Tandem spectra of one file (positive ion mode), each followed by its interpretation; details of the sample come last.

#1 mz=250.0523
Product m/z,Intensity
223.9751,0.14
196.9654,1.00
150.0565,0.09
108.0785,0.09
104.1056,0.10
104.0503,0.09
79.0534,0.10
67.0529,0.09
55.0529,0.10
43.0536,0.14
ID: Likely inorganic or metal-containing ion. This scan alone may not settle the call. (p = 0.78). Retention time: 21.0 min.

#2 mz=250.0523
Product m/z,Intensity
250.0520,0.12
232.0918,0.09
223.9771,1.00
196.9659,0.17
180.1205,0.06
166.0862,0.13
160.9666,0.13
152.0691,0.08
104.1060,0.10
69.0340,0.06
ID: Likely inorganic or metal-containing ion. This scan alone may not settle the call. (p = 0.78). Retention time: 21.0 min.

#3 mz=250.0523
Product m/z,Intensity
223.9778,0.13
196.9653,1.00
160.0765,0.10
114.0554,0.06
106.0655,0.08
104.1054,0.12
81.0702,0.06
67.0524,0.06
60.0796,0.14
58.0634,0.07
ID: Likely inorganic or metal-containing ion. This scan alone may not settle the call. (p = 0.78). Retention time: 21.0 min.

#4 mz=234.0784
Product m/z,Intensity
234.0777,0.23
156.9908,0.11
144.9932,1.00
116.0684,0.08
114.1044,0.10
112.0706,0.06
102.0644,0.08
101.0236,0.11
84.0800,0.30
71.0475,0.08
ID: C7H17NNaO4S+; most likely C7H17NO4S as [M+Na]+. No structure assigned. Class: Organic sulfonic acids and derivatives. This scan alone may not settle the call. (p = 0.89). Retention time: 21.1 min.
Fragment ions: 84.0800 C5H10N+ | 101.0236 C4H5O3+ | 144.9932 C3H6NaO3S+ (loss of C4H11NO) | 234.0777 C7H17NNaO4S+ precursor
Possible structures for C7H17NO4S [M+Na]+ (probability): C[N+](C)(CCO)CCCS(=O)(=O)[O-], p=0.37 | not listed, p=0.63

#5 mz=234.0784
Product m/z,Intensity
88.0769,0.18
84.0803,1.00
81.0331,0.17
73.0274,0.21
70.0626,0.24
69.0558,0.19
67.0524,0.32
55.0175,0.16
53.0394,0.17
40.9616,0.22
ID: C7H17NNaO4S+; most likely C7H17NO4S as [M+Na]+. No structure assigned. This scan alone may not settle the call. (p = 0.84). Retention time: 21.1 min.
Fragment ions: 53.0394 C4H5+ | 55.0175 C3H3O+ | 73.0274 C3H5O2+ | 81.0331 C5H5O+ | 84.0803 C5H10N+
Possible structures for C7H17NO4S [M+Na]+ (probability): C[N+](C)(CCO)CCCS(=O)(=O)[O-], p=0.43 | not listed, p=0.57

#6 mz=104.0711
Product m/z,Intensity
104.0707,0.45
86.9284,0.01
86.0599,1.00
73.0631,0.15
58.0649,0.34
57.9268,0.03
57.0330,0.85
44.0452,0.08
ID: [M+H]+ of C4H9NO2; a weak lead is 3-aminoisobutanoic acid, CC(CN)C(=O)O or something close to it. (p = 0.69). Retention time: 21.2 min.
Fragment ions: 57.0330 C3H5O+ (loss of CH5NO) | 58.0649 C3H8N+ (loss of CH2O2) | 86.0599 C4H8NO+ (loss of H2O) | 104.0707 C4H10NO2+ precursor
Possible structures for C4H9NO2 [M+H]+ (probability): 3-aminoisobutanoic acid, CC(CN)C(=O)O, p=0.39 | not listed, p=0.61

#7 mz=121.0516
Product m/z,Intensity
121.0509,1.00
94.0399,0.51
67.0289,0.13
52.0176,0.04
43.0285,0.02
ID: Likely Purine, c1ncc2nc[nH]c2n1 (C5H4N4, [M+H]+). (p = 0.86). Retention time: 21.3 min.
Fragment ions: 52.0176 C3H2N+ (loss of C2H3N3) | 67.0289 C3H3N2+ (loss of C2H2N2) | 94.0399 C4H4N3+ (loss of HCN) | 121.0509 C5H5N4+ precursor
Possible structures for C5H4N4 [M+H]+ (probability): Purine, c1ncc2nc[nH]c2n1, p=0.86 | not listed, p=0.14

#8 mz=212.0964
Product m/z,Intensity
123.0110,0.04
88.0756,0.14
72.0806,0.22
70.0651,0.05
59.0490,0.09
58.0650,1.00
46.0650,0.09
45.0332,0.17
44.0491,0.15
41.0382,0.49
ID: Likely C[N+](C)(CCO)CCCS(=O)(=O)[O-] (C7H18NO4S, [M]+). Class: Organic sulfonic acids and derivatives. (p = 0.81). Retention time: 21.4 min.
Fragment ions: 41.0382 C3H5+ | 44.0491 C2H6N+ | 45.0332 C2H5O+ | 46.0650 C2H8N+ | 58.0650 C3H8N+ dimethyliminium | 59.0490 C3H7O+ | 70.0651 C4H8N+ | 72.0806 C4H10N+ | 88.0756 C4H10NO+ | 123.0110 C3H7O3S+ (loss of C4H11NO)
Possible structures for C7H17NO4S [M]+ (probability): C[N+](C)(CCO)CCCS(=O)(=O)[O-], p=0.81 | not listed, p=0.19

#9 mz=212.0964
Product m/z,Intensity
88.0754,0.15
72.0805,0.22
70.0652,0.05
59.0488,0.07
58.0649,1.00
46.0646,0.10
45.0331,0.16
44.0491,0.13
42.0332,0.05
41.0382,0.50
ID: Likely C[N+](C)(CCO)CCCS(=O)(=O)[O-] (C7H18NO4S, [M]+). Class: Organic sulfonic acids and derivatives. (p = 0.81). Retention time: 21.4 min.
Fragment ions: 41.0382 C3H5+ | 42.0332 C2H4N+ | 44.0491 C2H6N+ | 45.0331 C2H5O+ | 46.0646 C2H8N+ | 58.0649 C3H8N+ dimethyliminium | 59.0488 C3H7O+ | 70.0652 C4H8N+ | 72.0805 C4H10N+ | 88.0754 C4H10NO+
Possible structures for C7H17NO4S [M]+ (probability): C[N+](C)(CCO)CCCS(=O)(=O)[O-], p=0.81 | not listed, p=0.19

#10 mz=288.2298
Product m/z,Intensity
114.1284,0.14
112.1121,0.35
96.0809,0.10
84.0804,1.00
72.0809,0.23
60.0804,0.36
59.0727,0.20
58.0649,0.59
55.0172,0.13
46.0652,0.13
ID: Best ion formula, uncertain: C14H30N3O3+. (p = 0.54). Retention time: 21.5 min.
Fragment ions: 46.0652 C2H8N+ | 55.0172 C3H3O+ | 58.0649 C3H8N+ | 60.0804 C3H10N+ | 72.0809 C4H10N+ | 84.0804 C5H10N+ | 96.0809 C6H10N+ | 112.1121 C7H14N+ | 114.1284 C7H16N+

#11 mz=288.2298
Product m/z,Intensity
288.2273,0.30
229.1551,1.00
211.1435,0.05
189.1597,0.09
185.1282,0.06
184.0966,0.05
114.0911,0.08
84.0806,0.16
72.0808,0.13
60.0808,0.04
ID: Ion formula C14H30N3O3+; adduct and structure open. This scan alone may not settle the call. (p = 0.94). Retention time: 21.5 min.
Fragment ions: 60.0808 C3H10N+ | 72.0808 C4H10N+ | 84.0806 C5H10N+ | 114.0911 C6H12NO+ | 185.1282 C9H17N2O2+ | 189.1597 C9H21N2O2+ (loss of C5H9NO) | 211.1435 C11H19N2O2+ (loss of C3H11NO) | 229.1551 C11H21N2O3+ (loss of C3H9N) | 288.2273 C14H30N3O3+ precursor

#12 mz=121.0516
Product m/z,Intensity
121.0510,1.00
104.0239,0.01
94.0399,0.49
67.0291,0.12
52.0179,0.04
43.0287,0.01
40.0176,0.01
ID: Likely Purine, c1ncc2nc[nH]c2n1 (C5H4N4, [M+H]+). (p = 0.86). Retention time: 21.8 min.
Fragment ions: 52.0179 C3H2N+ (loss of C2H3N3) | 67.0291 C3H3N2+ (loss of C2H2N2) | 94.0399 C4H4N3+ (loss of HCN) | 121.0510 C5H5N4+ precursor
Possible structures for C5H4N4 [M+H]+ (probability): Purine, c1ncc2nc[nH]c2n1, p=0.86 | not listed, p=0.14

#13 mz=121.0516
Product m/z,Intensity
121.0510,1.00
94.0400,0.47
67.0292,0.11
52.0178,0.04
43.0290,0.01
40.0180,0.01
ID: Likely Purine, c1ncc2nc[nH]c2n1 (C5H4N4, [M+H]+). (p = 0.86). Retention time: 21.8 min.
Fragment ions: 52.0178 C3H2N+ (loss of C2H3N3) | 67.0292 C3H3N2+ (loss of C2H2N2) | 94.0400 C4H4N3+ (loss of HCN) | 121.0510 C5H5N4+ precursor
Possible structures for C5H4N4 [M+H]+ (probability): Purine, c1ncc2nc[nH]c2n1, p=0.86 | not listed, p=0.14

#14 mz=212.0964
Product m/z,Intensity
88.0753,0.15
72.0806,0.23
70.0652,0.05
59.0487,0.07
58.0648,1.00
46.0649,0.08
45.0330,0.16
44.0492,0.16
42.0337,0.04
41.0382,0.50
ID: Likely C[N+](C)(CCO)CCCS(=O)(=O)[O-] (C7H18NO4S, [M]+). Class: Organic sulfonic acids and derivatives. (p = 0.81). Retention time: 21.9 min.
Fragment ions: 41.0382 C3H5+ | 42.0337 C2H4N+ | 44.0492 C2H6N+ | 45.0330 C2H5O+ | 46.0649 C2H8N+ | 58.0648 C3H8N+ dimethyliminium | 59.0487 C3H7O+ | 70.0652 C4H8N+ | 72.0806 C4H10N+ | 88.0753 C4H10NO+
Possible structures for C7H17NO4S [M]+ (probability): C[N+](C)(CCO)CCCS(=O)(=O)[O-], p=0.81 | not listed, p=0.19

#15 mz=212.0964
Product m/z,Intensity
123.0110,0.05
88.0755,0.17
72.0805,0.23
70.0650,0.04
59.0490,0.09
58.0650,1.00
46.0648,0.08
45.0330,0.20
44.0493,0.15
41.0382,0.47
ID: Likely C[N+](C)(CCO)CCCS(=O)(=O)[O-] (C7H18NO4S, [M]+). Class: Organic sulfonic acids and derivatives. (p = 0.81). Retention time: 22.0 min.
Fragment ions: 41.0382 C3H5+ | 44.0493 C2H6N+ | 45.0330 C2H5O+ | 46.0648 C2H8N+ | 58.0650 C3H8N+ dimethyliminium | 59.0490 C3H7O+ | 70.0650 C4H8N+ | 72.0805 C4H10N+ | 88.0755 C4H10NO+ | 123.0110 C3H7O3S+ (loss of C4H11NO)
Possible structures for C7H17NO4S [M]+ (probability): C[N+](C)(CCO)CCCS(=O)(=O)[O-], p=0.81 | not listed, p=0.19

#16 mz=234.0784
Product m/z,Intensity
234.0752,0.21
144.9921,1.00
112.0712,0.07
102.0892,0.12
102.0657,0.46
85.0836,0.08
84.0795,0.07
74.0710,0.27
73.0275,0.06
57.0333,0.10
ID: C7H17NNaO4S+; most likely C7H17NO4S as [M+Na]+. No structure assigned. Class: Organic sulfonic acids and derivatives. This scan alone may not settle the call. (p = 0.89). Retention time: 22.0 min.
Fragment ions: 57.0333 C3H5O+ | 73.0275 C3H5O2+ | 144.9921 C3H6NaO3S+ (loss of C4H11NO) | 234.0752 C7H17NNaO4S+ precursor
Possible structures for C7H17NO4S [M+Na]+ (probability): C[N+](C)(CCO)CCCS(=O)(=O)[O-], p=0.37 | not listed, p=0.63

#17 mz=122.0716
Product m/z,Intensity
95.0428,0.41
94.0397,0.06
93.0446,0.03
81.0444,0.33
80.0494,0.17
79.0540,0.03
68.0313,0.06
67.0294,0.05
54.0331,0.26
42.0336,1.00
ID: Best ion formula, uncertain: C6H8N3+. (p = 0.82). Retention time: 22.1 min.
Fragment ions: 42.0336 C2H4N+ (loss of C4H4N2) | 54.0331 C3H4N+ (loss of C3H4N2) | 67.0294 C3H3N2+ (loss of C3H5N) | 80.0494 C5H6N+ (loss of CH2N2) | 81.0444 C4H5N2+ (loss of C2H3N) | 94.0397 C4H4N3+ (loss of C2H4)

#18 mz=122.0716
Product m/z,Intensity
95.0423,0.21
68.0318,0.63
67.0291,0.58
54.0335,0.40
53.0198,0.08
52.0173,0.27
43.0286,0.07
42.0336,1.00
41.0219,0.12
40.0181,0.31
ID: C6H8N3+; most likely C6H7N3 as [M+H]+. No structure assigned. (p = 0.74). Retention time: 22.1 min.
Fragment ions: 40.0181 C2H2N+ (loss of C4H6N2) | 42.0336 C2H4N+ (loss of C4H4N2) | 52.0173 C3H2N+ (loss of C3H6N2) | 54.0335 C3H4N+ (loss of C3H4N2) | 67.0291 C3H3N2+ (loss of C3H5N)

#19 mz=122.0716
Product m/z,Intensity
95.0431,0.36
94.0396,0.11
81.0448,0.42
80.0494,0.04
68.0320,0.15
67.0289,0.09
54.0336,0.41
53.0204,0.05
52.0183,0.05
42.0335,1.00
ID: Best ion formula, uncertain: C6H8N3+. (p = 0.82). Retention time: 22.1 min.
Fragment ions: 42.0335 C2H4N+ (loss of C4H4N2) | 52.0183 C3H2N+ (loss of C3H6N2) | 54.0336 C3H4N+ (loss of C3H4N2) | 67.0289 C3H3N2+ (loss of C3H5N) | 80.0494 C5H6N+ (loss of CH2N2) | 81.0448 C4H5N2+ (loss of C2H3N) | 94.0396 C4H4N3+ (loss of C2H4)

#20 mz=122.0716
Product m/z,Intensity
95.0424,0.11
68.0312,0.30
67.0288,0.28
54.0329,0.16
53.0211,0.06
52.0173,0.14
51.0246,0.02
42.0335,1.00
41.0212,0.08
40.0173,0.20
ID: Best ion formula, uncertain: C6H8N3+. This scan alone may not settle the call. (p = 0.80). Retention time: 22.1 min.
Fragment ions: 40.0173 C2H2N+ (loss of C4H6N2) | 42.0335 C2H4N+ (loss of C4H4N2) | 52.0173 C3H2N+ (loss of C3H6N2) | 54.0329 C3H4N+ (loss of C3H4N2) | 67.0288 C3H3N2+ (loss of C3H5N)

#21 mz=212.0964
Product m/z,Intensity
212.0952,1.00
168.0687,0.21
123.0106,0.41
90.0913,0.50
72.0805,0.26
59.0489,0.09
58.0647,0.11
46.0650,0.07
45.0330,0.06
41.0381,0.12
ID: Ion formula C7H18NO4S+; adduct and structure open. Class: Organic sulfonic acids and derivatives. (p = 1.00). Retention time: 22.4 min.
Fragment ions: 41.0381 C3H5+ | 45.0330 C2H5O+ | 46.0650 C2H8N+ | 58.0647 C3H8N+ | 59.0489 C3H7O+ | 72.0805 C4H10N+ | 90.0913 C4H12NO+ | 123.0106 C3H7O3S+ (loss of C4H11NO) | 168.0687 C5H14NO3S+ (loss of C2H4O) | 212.0952 C7H18NO4S+ precursor
Possible structures for C7H17NO4S [M+H]+ (probability): C[N+](C)(CCO)CCCS(=O)(=O)[O-], p=0.30 | not listed, p=0.70

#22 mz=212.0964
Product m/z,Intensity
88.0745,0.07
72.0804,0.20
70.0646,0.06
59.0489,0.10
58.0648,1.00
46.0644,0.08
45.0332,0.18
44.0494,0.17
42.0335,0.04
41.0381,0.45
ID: Likely C[N+](C)(CCO)CCCS(=O)(=O)[O-] (C7H18NO4S, [M]+). Class: Organic sulfonic acids and derivatives. (p = 0.81). Retention time: 22.4 min.
Fragment ions: 41.0381 C3H5+ | 42.0335 C2H4N+ | 44.0494 C2H6N+ | 45.0332 C2H5O+ | 46.0644 C2H8N+ | 58.0648 C3H8N+ dimethyliminium | 59.0489 C3H7O+ | 70.0646 C4H8N+ | 72.0804 C4H10N+
Possible structures for C7H17NO4S [M]+ (probability): C[N+](C)(CCO)CCCS(=O)(=O)[O-], p=0.81 | not listed, p=0.19

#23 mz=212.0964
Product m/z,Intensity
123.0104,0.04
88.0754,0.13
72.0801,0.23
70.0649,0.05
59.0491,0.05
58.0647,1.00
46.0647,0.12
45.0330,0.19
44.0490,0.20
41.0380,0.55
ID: Likely C[N+](C)(CCO)CCCS(=O)(=O)[O-] (C7H18NO4S, [M]+). Class: Organic sulfonic acids and derivatives. (p = 0.81). Retention time: 22.5 min.
Fragment ions: 41.0380 C3H5+ | 44.0490 C2H6N+ | 45.0330 C2H5O+ | 46.0647 C2H8N+ | 58.0647 C3H8N+ dimethyliminium | 59.0491 C3H7O+ | 70.0649 C4H8N+ | 72.0801 C4H10N+ | 88.0754 C4H10NO+ | 123.0104 C3H7O3S+ (loss of C4H11NO)
Possible structures for C7H17NO4S [M]+ (probability): C[N+](C)(CCO)CCCS(=O)(=O)[O-], p=0.81 | not listed, p=0.19

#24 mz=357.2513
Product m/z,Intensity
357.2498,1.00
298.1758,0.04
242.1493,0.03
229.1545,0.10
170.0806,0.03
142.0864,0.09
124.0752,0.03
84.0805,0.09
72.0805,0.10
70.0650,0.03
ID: Best ion formula, uncertain: C17H33N4O4+. This spectrum alone may not be enough to confirm it. (p = 0.59). Retention time: 22.5 min.
Fragment ions: 70.0650 C4H8N+ | 72.0805 C4H10N+ | 84.0805 C5H10N+ | 124.0752 C7H10NO+ | 142.0864 C7H12NO2+ | 170.0806 C8H12NO3+ | 229.1545 C11H21N2O3+ | 242.1493 C11H20N3O3+ | 298.1758 C14H24N3O4+ (loss of C3H9N) | 357.2498 C17H33N4O4+ precursor

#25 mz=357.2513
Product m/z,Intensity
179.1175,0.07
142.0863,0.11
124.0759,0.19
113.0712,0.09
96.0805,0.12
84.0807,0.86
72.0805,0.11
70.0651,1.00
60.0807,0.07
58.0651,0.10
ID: Best ion formula, uncertain: C17H33N4O4+. This spectrum alone may not be enough to confirm it. (p = 0.62). Retention time: 22.5 min.
Fragment ions: 58.0651 C3H8N+ | 60.0807 C3H10N+ | 70.0651 C4H8N+ | 72.0805 C4H10N+ | 84.0807 C5H10N+ | 96.0805 C6H10N+ | 113.0712 C5H9N2O+ | 124.0759 C7H10NO+ | 142.0863 C7H12NO2+ | 179.1175 C10H15N2O+

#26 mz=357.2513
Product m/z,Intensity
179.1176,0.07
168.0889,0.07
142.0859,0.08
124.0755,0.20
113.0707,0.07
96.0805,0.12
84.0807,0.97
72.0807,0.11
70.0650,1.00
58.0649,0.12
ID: Best ion formula, uncertain: C17H33N4O4+. This spectrum alone may not be enough to confirm it. (p = 0.62). Retention time: 22.6 min.
Fragment ions: 58.0649 C3H8N+ | 70.0650 C4H8N+ | 72.0807 C4H10N+ | 84.0807 C5H10N+ | 96.0805 C6H10N+ | 113.0707 C5H9N2O+ | 124.0755 C7H10NO+ | 142.0859 C7H12NO2+ | 179.1176 C10H15N2O+

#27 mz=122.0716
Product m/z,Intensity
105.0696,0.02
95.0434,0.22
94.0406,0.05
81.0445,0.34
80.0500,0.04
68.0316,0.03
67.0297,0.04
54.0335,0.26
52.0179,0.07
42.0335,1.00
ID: Best ion formula, uncertain: C6H8N3+. (p = 0.82). Retention time: 22.6 min.
Fragment ions: 42.0335 C2H4N+ (loss of C4H4N2) | 52.0179 C3H2N+ (loss of C3H6N2) | 54.0335 C3H4N+ (loss of C3H4N2) | 80.0500 C5H6N+ (loss of CH2N2) | 81.0445 C4H5N2+ (loss of C2H3N) | 94.0406 C4H4N3+ (loss of C2H4)

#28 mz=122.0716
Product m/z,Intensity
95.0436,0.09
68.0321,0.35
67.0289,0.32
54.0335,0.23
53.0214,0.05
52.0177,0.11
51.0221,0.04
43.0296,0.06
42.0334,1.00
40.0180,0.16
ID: C6H8N3+; most likely C6H7N3 as [M+H]+. No structure assigned. (p = 0.74). Retention time: 22.6 min.
Fragment ions: 40.0180 C2H2N+ (loss of C4H6N2) | 42.0334 C2H4N+ (loss of C4H4N2) | 52.0177 C3H2N+ (loss of C3H6N2) | 54.0335 C3H4N+ (loss of C3H4N2) | 67.0289 C3H3N2+ (loss of C3H5N)

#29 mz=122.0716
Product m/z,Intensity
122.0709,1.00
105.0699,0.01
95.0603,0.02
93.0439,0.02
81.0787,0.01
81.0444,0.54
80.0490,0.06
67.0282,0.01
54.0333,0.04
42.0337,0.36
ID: Best ion formula, uncertain: C6H8N3+. (p = 0.89). Retention time: 22.7 min.
Fragment ions: 42.0337 C2H4N+ (loss of C4H4N2) | 54.0333 C3H4N+ (loss of C3H4N2) | 80.0490 C5H6N+ (loss of CH2N2) | 81.0444 C4H5N2+ (loss of C2H3N) | 122.0709 C6H8N3+ precursor

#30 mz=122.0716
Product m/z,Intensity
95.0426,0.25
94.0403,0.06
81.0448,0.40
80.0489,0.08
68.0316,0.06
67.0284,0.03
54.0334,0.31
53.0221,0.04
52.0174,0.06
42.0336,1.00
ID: Best ion formula, uncertain: C6H8N3+. (p = 0.82). Retention time: 22.7 min.
Fragment ions: 42.0336 C2H4N+ (loss of C4H4N2) | 52.0174 C3H2N+ (loss of C3H6N2) | 54.0334 C3H4N+ (loss of C3H4N2) | 80.0489 C5H6N+ (loss of CH2N2) | 81.0448 C4H5N2+ (loss of C2H3N) | 94.0403 C4H4N3+ (loss of C2H4)

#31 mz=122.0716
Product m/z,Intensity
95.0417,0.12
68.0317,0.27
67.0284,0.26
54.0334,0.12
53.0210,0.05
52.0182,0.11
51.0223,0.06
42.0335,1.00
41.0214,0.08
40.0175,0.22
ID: C6H8N3+; most likely C6H7N3 as [M+H]+. No structure assigned. (p = 0.74). Retention time: 22.7 min.
Fragment ions: 40.0175 C2H2N+ (loss of C4H6N2) | 42.0335 C2H4N+ (loss of C4H4N2) | 51.0223 C4H3+ (loss of C2H5N3) | 52.0182 C3H2N+ (loss of C3H6N2) | 54.0334 C3H4N+ (loss of C3H4N2) | 67.0284 C3H3N2+ (loss of C3H5N)

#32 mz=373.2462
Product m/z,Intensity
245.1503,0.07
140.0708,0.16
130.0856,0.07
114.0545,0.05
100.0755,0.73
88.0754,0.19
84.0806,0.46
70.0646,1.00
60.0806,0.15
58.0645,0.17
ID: Best ion formula, uncertain: C17H33N4O5+. (p = 0.60). Retention time: 22.8 min.
Fragment ions: 58.0645 C3H8N+ | 60.0806 C3H10N+ | 70.0646 C4H8N+ | 84.0806 C5H10N+ | 88.0754 C4H10NO+ | 100.0755 C5H10NO+ | 114.0545 C5H8NO2+ | 130.0856 C6H12NO2+ | 140.0708 C7H10NO2+

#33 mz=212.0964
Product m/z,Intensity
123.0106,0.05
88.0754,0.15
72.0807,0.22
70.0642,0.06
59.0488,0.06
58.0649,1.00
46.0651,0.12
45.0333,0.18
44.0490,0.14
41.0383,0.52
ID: Likely C[N+](C)(CCO)CCCS(=O)(=O)[O-] (C7H18NO4S, [M]+). Class: Organic sulfonic acids and derivatives. (p = 0.81). Retention time: 23.0 min.
Fragment ions: 41.0383 C3H5+ | 44.0490 C2H6N+ | 45.0333 C2H5O+ | 46.0651 C2H8N+ | 58.0649 C3H8N+ dimethyliminium | 59.0488 C3H7O+ | 70.0642 C4H8N+ | 72.0807 C4H10N+ | 88.0754 C4H10NO+ | 123.0106 C3H7O3S+ (loss of C4H11NO)
Possible structures for C7H17NO4S [M]+ (probability): C[N+](C)(CCO)CCCS(=O)(=O)[O-], p=0.81 | not listed, p=0.19

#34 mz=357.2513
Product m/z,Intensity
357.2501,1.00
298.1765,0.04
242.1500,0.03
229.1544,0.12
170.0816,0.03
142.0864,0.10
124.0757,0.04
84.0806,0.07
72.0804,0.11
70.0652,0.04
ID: Best ion formula, uncertain: C17H33N4O4+. This spectrum alone may not be enough to confirm it. (p = 0.56). Retention time: 23.0 min.
Fragment ions: 70.0652 C4H8N+ | 72.0804 C4H10N+ | 84.0806 C5H10N+ | 124.0757 C7H10NO+ | 142.0864 C7H12NO2+ | 170.0816 C8H12NO3+ | 229.1544 C11H21N2O3+ | 242.1500 C11H20N3O3+ | 298.1765 C14H24N3O4+ (loss of C3H9N) | 357.2501 C17H33N4O4+ precursor

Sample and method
Species: Mus musculus
Acquired on: Agilent 6545 series quadrupole
Material: feces
Time: day 14
Strain: C57BL/6
Mouse group: C
Project: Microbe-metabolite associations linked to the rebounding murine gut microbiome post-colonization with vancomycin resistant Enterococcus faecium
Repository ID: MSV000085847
